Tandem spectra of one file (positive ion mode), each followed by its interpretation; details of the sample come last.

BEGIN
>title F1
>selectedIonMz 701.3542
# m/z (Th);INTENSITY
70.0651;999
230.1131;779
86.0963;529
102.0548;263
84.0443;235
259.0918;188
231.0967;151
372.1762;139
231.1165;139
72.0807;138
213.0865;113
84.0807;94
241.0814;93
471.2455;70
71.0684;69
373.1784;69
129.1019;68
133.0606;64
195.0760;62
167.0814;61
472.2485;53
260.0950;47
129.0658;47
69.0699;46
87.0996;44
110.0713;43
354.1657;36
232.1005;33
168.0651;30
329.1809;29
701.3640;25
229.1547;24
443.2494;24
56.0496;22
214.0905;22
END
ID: Likely formula C30H49N7O12 ([M+H]+, ion C30H50N7O12+). Class: Carboxylic acids and derivatives. The selected precursor is its M+1 isotope peak. (p = 0.87). RT 3.7 min.

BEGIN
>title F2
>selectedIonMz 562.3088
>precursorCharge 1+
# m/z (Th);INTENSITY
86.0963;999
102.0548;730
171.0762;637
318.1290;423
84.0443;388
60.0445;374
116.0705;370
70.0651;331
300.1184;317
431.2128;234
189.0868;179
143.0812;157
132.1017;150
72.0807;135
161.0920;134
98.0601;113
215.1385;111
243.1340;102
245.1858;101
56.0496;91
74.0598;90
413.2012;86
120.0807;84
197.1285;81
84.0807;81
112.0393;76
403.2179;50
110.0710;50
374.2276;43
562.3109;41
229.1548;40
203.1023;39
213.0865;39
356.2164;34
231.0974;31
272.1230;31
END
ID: Ion formula probably C24H44N5O10+. (p = 0.67). RT 4.1 min.
Peak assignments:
- 562.3109 = precursor
- 431.2128 = C18H31N4O8+
- 413.2012 = C18H29N4O7+
- 403.2179 = C17H31N4O7+
- 374.2276 = C17H32N3O6+
- 318.1290 = C12H20N3O7+
- 300.1184 = C12H18N3O6+
- 245.1858 = C12H25N2O3+
- 243.1340 = C11H19N2O4+
- 229.1548 = C11H21N2O3+
- 215.1385 = C10H19N2O3+
- 197.1285 = C10H17N2O2+
- 189.0868 = C7H13N2O4+
- 171.0762 = C7H11N2O3+
- 161.0920 = C6H13N2O3+
- 143.0812 = C6H11N2O2+
- 132.1017 = C6H14NO2+
- 120.0807 = C8H10N+
- 116.0705 = C5H10NO2+
- 112.0393 = C5H6NO2+
- 110.0710 = C5H8N3+
- 102.0548 = C4H8NO2+
- 98.0601 = C5H8NO+
- 86.0963 = C5H12N+
- 84.0807 = C5H10N+
- 84.0443 = C4H6NO+
- 74.0598 = C3H8NO+
- 72.0807 = C4H10N+
- 70.0651 = C4H8N+
- 60.0445 = C2H6NO+
- 56.0496 = C3H6N+

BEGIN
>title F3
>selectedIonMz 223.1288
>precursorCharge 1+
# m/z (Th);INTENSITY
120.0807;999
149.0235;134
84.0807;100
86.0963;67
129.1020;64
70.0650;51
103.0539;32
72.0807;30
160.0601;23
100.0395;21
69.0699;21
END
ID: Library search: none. Formula candidates: C8H19N2O5+ (80% of fragment height). Assuming C8H19N2O5+: fragments: 129.1020 C6H13N2O+, 86.0963 C5H12N+, 84.0807 C5H10N+, 70.0650 C4H8N+. RT 1.9 min.

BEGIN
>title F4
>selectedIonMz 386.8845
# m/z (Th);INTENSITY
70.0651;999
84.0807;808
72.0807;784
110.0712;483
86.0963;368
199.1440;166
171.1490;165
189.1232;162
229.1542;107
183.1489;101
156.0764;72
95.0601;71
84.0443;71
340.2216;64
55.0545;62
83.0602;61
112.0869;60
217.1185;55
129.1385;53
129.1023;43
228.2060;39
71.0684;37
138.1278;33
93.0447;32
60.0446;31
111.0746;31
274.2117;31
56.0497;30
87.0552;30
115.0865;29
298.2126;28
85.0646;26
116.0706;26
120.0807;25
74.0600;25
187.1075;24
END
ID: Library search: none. Formula: undetermined. By mass alone: 171.1490 C9H19N2O+, 156.0764 C6H10N3O2+, 129.1385 C7H17N2+, 112.0869 C5H10N3+, 110.0712 C5H8N3+, 95.0601 C5H7N2+, 86.0963 C5H12N+, 84.0807 C5H10N+, 84.0443 C4H6NO+, 83.0602 C4H7N2+, 72.0807 C4H10N+, 70.0651 C4H8N+, 55.0545 C4H7+. Possible markers: 110.0712 (histidine immonium), 86.0963 (leucine or isoleucine immonium), 84.0807 (lysine or pipecolate immonium). RT 3.5 min.

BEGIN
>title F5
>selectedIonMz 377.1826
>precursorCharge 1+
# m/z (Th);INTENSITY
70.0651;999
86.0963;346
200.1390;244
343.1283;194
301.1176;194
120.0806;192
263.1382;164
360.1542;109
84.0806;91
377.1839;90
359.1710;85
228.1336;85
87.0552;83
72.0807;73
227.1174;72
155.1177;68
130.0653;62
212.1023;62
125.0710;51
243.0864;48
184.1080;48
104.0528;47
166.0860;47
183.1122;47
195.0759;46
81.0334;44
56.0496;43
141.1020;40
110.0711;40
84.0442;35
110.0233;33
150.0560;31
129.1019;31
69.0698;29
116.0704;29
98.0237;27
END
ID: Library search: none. Formula candidates: C18H25N4O5+ (94% of fragment height). If right, neutral C18H24N4O5, [M+H]+. Assuming C18H25N4O5+: fragment formulas: 360.1542 C18H22N3O5+, 359.1710 C18H23N4O4+, 301.1176 C16H17N2O4+, 263.1382 C14H19N2O3+, 243.0864 C12H11N4O2+, 228.1336 C10H18N3O3+, 227.1174 C14H15N2O+, 212.1023 C9H14N3O3+, 200.1390 C9H18N3O2+, 195.0759 C9H11N2O3+, 184.1080 C8H14N3O2+, 183.1122 C9H15N2O2+, 166.0860 C9H12NO2+, 155.1177 C8H15N2O+, 141.1020 C7H13N2O+, 130.0653 C9H8N+, 125.0710 C6H9N2O+, 120.0806 C8H10N+, 110.0711 C5H8N3+, 87.0552 C3H7N2O+, 86.0963 C5H12N+, 84.0806 C5H10N+, 81.0334 C5H5O+, 72.0807 C4H10N+, 70.0651 C4H8N+, 56.0496 C3H6N+. RT 3.7 min.

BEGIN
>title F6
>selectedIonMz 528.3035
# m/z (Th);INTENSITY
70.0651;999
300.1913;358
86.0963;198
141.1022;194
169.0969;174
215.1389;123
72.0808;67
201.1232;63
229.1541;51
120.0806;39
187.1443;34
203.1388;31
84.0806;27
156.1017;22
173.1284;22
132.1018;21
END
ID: Likely formula C24H41N5O8 ([M+H]+, ion C24H42N5O8+). Class: Polypeptides. (p = 0.88). RT 4.3 min.
Peak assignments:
- 300.1913 = C14H26N3O4+
- 229.1541 = C11H21N2O3+
- 215.1389 = C10H19N2O3+
- 201.1232 = C9H17N2O3+
- 169.0969 = C8H13N2O2+
- 141.1022 = C7H13N2O+
- 86.0963 = C5H12N+
- 72.0808 = C4H10N+
- 70.0651 = C4H8N+

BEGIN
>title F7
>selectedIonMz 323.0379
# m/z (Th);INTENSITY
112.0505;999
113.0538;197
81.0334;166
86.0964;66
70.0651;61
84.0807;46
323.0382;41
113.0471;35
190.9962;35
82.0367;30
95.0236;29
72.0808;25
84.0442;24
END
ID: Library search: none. Formula candidates: C8H12N4O8P+ (77% of fragment height). By mass alone: 112.0505 C4H6N3O+, 86.0964 C5H12N+, 81.0334 C5H5O+, 70.0651 C4H8N+. RT 1.1 min.

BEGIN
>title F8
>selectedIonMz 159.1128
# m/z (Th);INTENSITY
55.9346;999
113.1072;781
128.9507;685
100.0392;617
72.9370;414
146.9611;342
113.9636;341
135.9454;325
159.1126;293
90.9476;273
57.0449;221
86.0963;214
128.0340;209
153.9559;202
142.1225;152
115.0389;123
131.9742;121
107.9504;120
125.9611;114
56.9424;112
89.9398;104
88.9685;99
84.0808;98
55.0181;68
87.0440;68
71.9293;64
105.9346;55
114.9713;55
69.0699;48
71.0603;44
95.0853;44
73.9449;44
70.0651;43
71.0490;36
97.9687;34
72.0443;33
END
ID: Ion formula probably C7H15N2O2+. Much of the strong signal is not assigned to this ion. RT 1.9 min.

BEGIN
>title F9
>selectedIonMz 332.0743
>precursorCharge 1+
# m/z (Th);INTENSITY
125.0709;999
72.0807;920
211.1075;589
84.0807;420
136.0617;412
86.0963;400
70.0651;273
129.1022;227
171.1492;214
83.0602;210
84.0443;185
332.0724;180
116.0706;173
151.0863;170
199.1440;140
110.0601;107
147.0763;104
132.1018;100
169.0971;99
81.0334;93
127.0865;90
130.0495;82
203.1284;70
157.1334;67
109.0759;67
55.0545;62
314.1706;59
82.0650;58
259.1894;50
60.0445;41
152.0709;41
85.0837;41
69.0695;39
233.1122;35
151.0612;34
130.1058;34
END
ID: Ion formula probably C11H19KNO8+. Another ion of the same compound would help confirm this. RT 1.0 min.

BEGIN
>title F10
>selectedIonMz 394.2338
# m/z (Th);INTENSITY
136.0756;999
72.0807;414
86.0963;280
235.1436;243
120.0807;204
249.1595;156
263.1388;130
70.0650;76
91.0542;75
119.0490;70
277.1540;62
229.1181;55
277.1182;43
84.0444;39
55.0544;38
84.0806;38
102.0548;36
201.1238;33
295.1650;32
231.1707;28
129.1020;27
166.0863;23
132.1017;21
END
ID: Likely formula C20H31N3O5 ([M+H]+, ion C20H32N3O5+). (p = 0.99). RT 4.0 min.
Peak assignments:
- 277.1540 = C15H21N2O3+
- 277.1182 = C14H17N2O4+
- 263.1388 = C14H19N2O3+
- 249.1595 = C14H21N2O2+
- 235.1436 = C13H19N2O2+
- 229.1181 = C10H17N2O4+
- 136.0756 = C8H10NO+
- 120.0807 = C8H10N+
- 119.0490 = C8H7O+
- 91.0542 = C7H7+
- 86.0963 = C5H12N+
- 72.0807 = C4H10N+
- 70.0650 = C4H8N+
Candidates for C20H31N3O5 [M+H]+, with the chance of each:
- Tyr-Val-Leu, CC(C)CC(NC(=O)C(NC(=O)C(N)Cc1ccc(O)cc1)C(C)C)C(=O)O (0.07)
- Val-Tyr-Ile, CCC(C)C(NC(=O)C(Cc1ccc(O)cc1)NC(=O)C(N)C(C)C)C(=O)O (0.03)
- other (0.90)

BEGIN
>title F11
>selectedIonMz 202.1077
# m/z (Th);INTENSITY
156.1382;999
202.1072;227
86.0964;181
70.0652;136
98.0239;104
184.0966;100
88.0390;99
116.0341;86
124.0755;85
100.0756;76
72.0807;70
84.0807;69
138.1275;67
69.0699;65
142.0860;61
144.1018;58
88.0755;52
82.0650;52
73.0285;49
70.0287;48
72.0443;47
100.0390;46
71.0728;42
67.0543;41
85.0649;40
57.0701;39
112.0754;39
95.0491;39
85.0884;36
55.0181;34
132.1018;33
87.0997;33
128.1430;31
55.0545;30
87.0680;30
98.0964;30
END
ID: Likely pantothenic acid, CC(C)(CO)C(O)C(=O)NCCC(=O)O (C9H17NO5, [M+H-H2O]+). Much of the strong signal is not assigned to this ion. RT 1.9 min.

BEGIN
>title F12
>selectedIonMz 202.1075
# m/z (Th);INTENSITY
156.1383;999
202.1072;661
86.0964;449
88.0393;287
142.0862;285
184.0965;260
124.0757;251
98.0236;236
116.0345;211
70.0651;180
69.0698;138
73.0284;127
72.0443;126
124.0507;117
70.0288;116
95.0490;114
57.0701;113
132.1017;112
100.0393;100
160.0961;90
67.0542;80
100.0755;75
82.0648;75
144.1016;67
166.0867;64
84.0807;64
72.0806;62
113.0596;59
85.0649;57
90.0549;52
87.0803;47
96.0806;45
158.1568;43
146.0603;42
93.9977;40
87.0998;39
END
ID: Likely pantothenic acid, CC(C)(CO)C(O)C(=O)NCCC(=O)O (C9H17NO5, [M+H-H2O]+). Class: Organooxygen compounds. (p = 0.82). RT 2.3 min.
Peak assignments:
- 202.1072 = precursor
- 184.0965 = C9H14NO3+ (H2O lost)
- 166.0867 = C9H12NO2+ (2 H2O lost)
- 160.0961 = C7H14NO3+ (C2H2O lost)
- 144.1016 = C7H14NO2+ (C2H2O2 lost)
- 142.0862 = C7H12NO2+ (C2H4O2 lost)
- 132.1017 = C6H14NO2+ (C3H2O2 lost)
- 124.0757 = C7H10NO+ (C2H6O3 lost)
- 116.0345 = C4H6NO3+ (*C(=O)NCCC(=O)O)
- 113.0596 = C6H9O2+ (C3H7NO2 lost)
- 100.0755 = C5H10NO+
- 100.0393 = C4H6NO2+
- 98.0236 = C4H4NO2+
- 96.0806 = C6H10N+
- 95.0490 = C6H7O+
- 90.0549 = C3H8NO2+
- 88.0393 = C3H6NO2+
- 87.0803 = C5H11O+
- 86.0964 = C5H12N+
- 85.0649 = C5H9O+
- 84.0807 = C5H10N+
- 82.0648 = C5H8N+
- 73.0284 = C3H5O2+
- 72.0806 = C4H10N+
- 72.0443 = C3H6NO+
- 70.0651 = C4H8N+
- 70.0288 = C3H4NO+
- 69.0698 = C5H9+
- 67.0542 = C5H7+
- 57.0701 = C4H9+
Candidates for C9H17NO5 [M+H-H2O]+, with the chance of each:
- pantothenic acid, CC(C)(CO)C(O)C(=O)NCCC(=O)O (0.82)
- other (0.18)

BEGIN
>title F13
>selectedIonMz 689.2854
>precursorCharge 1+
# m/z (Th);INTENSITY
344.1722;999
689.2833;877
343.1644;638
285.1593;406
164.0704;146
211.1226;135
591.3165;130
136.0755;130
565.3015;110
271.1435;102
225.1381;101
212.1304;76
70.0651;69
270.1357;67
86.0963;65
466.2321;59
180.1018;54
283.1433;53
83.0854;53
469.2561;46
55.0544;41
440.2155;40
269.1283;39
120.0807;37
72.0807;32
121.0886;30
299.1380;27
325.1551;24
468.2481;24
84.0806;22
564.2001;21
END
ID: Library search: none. Formula candidates: C41H41N2O8+ (90% of fragment height); C33H45N4O10S+ (100% of fragment height). If right, neutral C41H40N2O8, [M+H]+. Assuming C41H41N2O8+: fragment formulas: 343.1644 C19H23N2O4+, 285.1593 C17H21N2O2+, 283.1433 C17H19N2O2+, 271.1435 C16H19N2O2+, 225.1381 C15H17N2+, 211.1226 C14H15N2+, 180.1018 C10H14NO2+, 164.0704 C9H10NO2+, 136.0755 C8H10NO+, 86.0963 C5H12N+, 83.0854 C6H11+, 70.0651 C4H8N+, 55.0544 C4H7+. RT 4.4 min.

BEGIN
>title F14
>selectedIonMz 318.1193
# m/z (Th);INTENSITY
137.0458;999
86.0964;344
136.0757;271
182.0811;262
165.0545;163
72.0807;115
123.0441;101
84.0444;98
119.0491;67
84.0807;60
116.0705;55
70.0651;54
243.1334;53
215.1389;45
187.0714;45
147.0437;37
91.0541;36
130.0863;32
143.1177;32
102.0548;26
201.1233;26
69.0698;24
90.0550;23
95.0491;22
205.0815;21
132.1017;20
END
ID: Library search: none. Formula candidates: C14H16N5O4+ (93% of fragment height); C14H24NO3S2+ (87% of fragment height). By mass alone: 137.0458 C5H5N4O+, 136.0757 C8H10NO+, 123.0441 C7H7O2+, 116.0705 C5H10NO2+, 86.0964 C5H12N+, 84.0807 C5H10N+, 84.0444 C4H6NO+, 72.0807 C4H10N+, 70.0651 C4H8N+. Possible markers: 136.0757 (tyrosine immonium), 86.0964 (leucine or isoleucine immonium). RT 1.1 min.

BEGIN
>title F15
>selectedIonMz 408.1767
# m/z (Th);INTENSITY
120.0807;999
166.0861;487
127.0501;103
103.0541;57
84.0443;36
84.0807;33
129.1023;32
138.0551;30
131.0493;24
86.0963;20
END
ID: Likely formula C19H25N3O7 ([M+H]+, ion C19H26N3O7+). (p = 0.76). RT 1.4 min.
Peak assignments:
- 166.0861 = C9H12NO2+
- 127.0501 = C5H7N2O2+
- 120.0807 = C8H10N+
- 103.0541 = C8H7+

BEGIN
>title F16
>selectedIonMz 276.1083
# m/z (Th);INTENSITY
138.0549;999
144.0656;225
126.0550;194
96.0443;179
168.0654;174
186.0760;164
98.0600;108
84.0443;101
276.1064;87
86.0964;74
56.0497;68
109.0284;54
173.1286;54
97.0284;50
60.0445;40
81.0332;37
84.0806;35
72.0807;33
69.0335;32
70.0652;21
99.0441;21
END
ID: Likely N-Acetylmuramic Acid, CC(=O)NC1C(O)OC(CO)C(O)C1OC(C)C(=O)O (C11H19NO8, [M+H-H2O]+). Class: Organooxygen compounds. (p = 0.76). RT 1.6 min.
Peak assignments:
- 276.1064 = precursor
- 186.0760 = C8H12NO4+ (C3H6O3 lost)
- 168.0654 = C8H10NO3+
- 144.0656 = C6H10NO3+
- 138.0549 = C7H8NO2+
- 126.0550 = C6H8NO2+
- 109.0284 = C6H5O2+
- 98.0600 = C5H8NO+
- 97.0284 = C5H5O2+
- 96.0443 = C5H6NO+
- 86.0964 = C5H12N+
- 84.0443 = C4H6NO+
- 60.0445 = C2H6NO+
- 56.0497 = C3H6N+
Candidates, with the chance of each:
- N-Acetylmuramic Acid, CC(=O)NC1C(O)OC(CO)C(O)C1OC(C)C(=O)O as [M+H-H2O]+ (0.76)
- CC(O)=NC1C2OCC(O2)C(O)C1OC(C)C(=O)O as [M+H]+ (0.13)
- other (0.11)

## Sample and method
Sample origin: Mus musculus
Mass spectrometer: Q Exactive
Project: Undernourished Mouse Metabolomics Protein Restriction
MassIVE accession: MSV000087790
